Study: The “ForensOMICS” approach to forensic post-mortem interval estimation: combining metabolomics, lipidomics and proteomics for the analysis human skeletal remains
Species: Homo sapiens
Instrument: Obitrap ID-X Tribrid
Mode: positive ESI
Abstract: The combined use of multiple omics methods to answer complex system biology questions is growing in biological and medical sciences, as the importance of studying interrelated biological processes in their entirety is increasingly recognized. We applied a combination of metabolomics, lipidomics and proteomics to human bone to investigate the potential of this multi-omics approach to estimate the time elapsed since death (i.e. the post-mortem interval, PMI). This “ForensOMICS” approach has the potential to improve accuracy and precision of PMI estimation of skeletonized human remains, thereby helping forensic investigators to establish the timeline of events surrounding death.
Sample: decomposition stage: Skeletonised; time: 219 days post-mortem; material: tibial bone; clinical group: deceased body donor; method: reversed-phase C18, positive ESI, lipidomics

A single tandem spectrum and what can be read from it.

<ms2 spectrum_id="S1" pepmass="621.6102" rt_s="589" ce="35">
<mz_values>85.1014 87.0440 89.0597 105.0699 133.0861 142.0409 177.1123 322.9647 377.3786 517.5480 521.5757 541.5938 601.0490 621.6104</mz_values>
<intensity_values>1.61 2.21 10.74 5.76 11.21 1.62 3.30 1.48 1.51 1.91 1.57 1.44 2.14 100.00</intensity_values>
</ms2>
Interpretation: Low-mass fragments fit 105.0699 C8H9+, 89.0597 C4H9O2+, 87.0440 C4H7O2+, 85.1014 C6H13+. The spectrum may be mixed.
